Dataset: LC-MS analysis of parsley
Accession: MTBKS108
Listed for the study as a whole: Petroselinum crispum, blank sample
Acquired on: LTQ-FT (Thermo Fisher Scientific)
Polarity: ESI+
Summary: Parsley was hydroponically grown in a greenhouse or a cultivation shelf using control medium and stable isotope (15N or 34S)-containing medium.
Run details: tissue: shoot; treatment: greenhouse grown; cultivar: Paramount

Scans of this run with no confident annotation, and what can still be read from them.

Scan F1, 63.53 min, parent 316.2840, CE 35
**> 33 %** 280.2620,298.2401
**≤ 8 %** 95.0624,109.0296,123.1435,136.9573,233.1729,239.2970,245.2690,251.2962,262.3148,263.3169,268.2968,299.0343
Best ion formula, uncertain: C18H38NO3+. A better scan would help confirm this. Much of the strong signal is not assigned to this ion.

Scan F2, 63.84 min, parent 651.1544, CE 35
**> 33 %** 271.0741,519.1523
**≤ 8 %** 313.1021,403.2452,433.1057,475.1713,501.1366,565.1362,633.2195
Tentative formulas, best first: C21H37N2O17P2+ (score 0.15, explains 96%). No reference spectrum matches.

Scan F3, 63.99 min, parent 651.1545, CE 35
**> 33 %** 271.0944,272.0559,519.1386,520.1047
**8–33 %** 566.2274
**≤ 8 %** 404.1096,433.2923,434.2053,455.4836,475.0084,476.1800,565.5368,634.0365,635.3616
Tentative formulas, best first: C23H32N4O16P+ (score 0.16, explains 75%). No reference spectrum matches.

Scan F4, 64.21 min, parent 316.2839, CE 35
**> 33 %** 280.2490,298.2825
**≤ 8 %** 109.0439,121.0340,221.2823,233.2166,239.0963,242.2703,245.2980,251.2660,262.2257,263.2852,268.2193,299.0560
Best ion formula, uncertain: C18H38NO3+. A better scan would help confirm this. Much of the strong signal is not assigned to this ion.

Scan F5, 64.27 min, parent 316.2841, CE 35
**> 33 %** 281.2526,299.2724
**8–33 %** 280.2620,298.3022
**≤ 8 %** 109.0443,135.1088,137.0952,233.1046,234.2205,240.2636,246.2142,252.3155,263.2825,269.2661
Best ion formula, uncertain: C18H38NO3+. Much of the strong signal is not assigned to this ion.

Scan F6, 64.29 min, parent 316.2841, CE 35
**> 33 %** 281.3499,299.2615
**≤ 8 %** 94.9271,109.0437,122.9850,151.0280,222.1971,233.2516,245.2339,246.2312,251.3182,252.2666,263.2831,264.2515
Best ion formula, uncertain: C18H38NO3+.

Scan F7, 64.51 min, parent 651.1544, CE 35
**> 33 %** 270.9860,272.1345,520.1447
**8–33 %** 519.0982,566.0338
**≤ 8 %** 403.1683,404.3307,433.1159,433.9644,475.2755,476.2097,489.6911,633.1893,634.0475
Tentative formulas, best first: C23H32N4O16P+ (score 0.09, explains 73%). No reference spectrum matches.

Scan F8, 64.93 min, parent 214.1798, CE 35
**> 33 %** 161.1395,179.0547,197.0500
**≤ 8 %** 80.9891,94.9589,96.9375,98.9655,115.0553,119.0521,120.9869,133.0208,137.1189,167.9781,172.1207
Best ion formula, uncertain: C12H24NO2+. A better scan would help confirm this. Much of the strong signal is not assigned to this ion.

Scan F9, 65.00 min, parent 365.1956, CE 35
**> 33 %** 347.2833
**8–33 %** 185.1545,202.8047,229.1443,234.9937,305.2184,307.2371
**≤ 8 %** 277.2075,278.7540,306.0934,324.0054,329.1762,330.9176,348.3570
Best ion formula, uncertain: C20H29O6+. Much of the strong signal is not assigned to this ion.

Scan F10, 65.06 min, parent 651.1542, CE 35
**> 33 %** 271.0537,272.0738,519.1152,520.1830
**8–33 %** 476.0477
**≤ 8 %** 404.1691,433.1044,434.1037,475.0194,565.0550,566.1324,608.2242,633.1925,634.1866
Best ion formula, uncertain: C29H31O17+. This spectrum alone may not be enough to confirm it.
Annotated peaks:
519.1152 = C24H23O13+ loss of C5H8O4

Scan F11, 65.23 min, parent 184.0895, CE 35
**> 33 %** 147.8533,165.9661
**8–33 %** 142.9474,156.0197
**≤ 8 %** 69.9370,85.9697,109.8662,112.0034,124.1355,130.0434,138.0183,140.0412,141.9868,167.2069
Best ion formula, uncertain: C6H15O6+. What was isolated is the M+1 isotope of that ion. The spectrum may be mixed.

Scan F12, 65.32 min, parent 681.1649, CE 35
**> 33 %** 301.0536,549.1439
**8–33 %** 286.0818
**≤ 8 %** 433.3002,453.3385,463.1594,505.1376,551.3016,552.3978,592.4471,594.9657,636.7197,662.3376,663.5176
Tentative formulas, best first: C24H34N4O17P+ (score 0.12, explains 58%). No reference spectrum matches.

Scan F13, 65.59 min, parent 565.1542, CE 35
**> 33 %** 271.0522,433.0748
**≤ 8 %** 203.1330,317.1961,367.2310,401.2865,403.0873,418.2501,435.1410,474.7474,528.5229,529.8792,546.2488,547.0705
Best ion formula, uncertain: C26H29O14+. A better scan would help confirm this.

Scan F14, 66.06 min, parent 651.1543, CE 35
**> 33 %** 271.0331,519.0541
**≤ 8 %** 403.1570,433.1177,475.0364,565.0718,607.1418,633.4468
Tentative formulas, best first: C23H32N4O16P+ (score 0.09, explains 96%). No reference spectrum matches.

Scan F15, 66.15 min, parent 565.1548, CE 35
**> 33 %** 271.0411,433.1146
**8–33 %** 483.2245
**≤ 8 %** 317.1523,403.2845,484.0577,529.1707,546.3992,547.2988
Best ion formula, uncertain: C26H29O14+. A better scan would help confirm this.

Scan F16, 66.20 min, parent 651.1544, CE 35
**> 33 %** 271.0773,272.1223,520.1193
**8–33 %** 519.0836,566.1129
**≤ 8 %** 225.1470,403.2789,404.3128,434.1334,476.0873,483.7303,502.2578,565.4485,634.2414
Tentative formulas, best first: C23H32N4O16P+ (score 0.10, explains 75%). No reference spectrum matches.

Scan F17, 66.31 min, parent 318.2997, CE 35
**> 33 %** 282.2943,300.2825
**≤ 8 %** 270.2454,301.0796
Best ion formula, uncertain: C18H40NO3+. Much of the strong signal is not assigned to this ion.

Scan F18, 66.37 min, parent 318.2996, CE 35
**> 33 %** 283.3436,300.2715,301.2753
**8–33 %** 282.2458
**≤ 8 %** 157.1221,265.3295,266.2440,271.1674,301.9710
Composition C18H40NO3+; not identified further.

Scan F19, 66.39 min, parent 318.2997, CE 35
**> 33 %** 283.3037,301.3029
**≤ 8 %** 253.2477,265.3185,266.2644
Best ion formula, uncertain: C18H40NO3+. Much of the strong signal is not assigned to this ion.

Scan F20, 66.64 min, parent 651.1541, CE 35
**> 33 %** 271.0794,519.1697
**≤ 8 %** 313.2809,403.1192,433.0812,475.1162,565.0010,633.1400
Tentative formulas, best first: C27H32NaO17+ (score 0.58, explains 81%). The first would be C27H32O17 as [M+Na]+. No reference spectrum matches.

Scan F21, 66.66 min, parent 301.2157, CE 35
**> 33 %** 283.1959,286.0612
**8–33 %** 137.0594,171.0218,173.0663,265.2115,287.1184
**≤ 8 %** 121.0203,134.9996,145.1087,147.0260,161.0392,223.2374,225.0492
Best ion formula, uncertain: C20H29O2+. A better scan would help confirm this. Much of the strong signal is not assigned to this ion.

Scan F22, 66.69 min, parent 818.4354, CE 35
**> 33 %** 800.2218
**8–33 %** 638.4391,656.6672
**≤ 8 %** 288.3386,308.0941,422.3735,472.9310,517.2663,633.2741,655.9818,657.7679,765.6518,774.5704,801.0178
Best ion formula, uncertain: C45H56N9O6+. Much of the strong signal is not assigned to this ion.

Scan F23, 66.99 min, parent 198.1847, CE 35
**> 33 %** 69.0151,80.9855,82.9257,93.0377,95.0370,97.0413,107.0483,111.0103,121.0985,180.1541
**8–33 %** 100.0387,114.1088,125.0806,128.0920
Best ion formula, uncertain: C12H24NO+. A better scan would help confirm this. Much of the strong signal is not assigned to this ion. The spectrum may be mixed.

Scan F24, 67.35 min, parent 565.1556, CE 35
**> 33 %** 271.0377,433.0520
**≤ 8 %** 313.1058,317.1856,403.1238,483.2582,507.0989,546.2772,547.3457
Best ion formula, uncertain: C26H29O14+. A better scan would help confirm this.

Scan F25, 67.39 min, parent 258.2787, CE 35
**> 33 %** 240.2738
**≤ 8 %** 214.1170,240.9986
Best ion formula, uncertain: C16H36NO+. Much of the strong signal is not assigned to this ion.

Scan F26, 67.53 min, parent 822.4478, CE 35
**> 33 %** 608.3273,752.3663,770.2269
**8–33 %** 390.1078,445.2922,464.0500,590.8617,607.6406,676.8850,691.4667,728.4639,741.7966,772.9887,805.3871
Best ion formula, uncertain: C39H68NO17+. Much of the strong signal is not assigned to this ion.

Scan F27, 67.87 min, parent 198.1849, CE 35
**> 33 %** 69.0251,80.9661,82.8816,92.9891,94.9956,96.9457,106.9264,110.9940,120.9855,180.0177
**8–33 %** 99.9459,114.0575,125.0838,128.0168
Best ion formula, uncertain: C12H24NO+. Much of the strong signal is not assigned to this ion.

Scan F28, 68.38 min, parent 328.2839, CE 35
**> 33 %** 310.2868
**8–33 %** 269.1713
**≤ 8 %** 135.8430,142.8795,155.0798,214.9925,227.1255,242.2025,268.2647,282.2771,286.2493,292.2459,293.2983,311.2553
Best ion formula, uncertain: C19H38NO3+. A better scan would help confirm this. Much of the strong signal is not assigned to this ion.

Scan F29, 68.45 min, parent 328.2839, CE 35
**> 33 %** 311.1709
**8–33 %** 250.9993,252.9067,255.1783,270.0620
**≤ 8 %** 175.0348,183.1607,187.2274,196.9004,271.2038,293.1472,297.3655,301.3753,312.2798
Best ion formula, uncertain: C19H38NO3+. Much of the strong signal is not assigned to this ion.
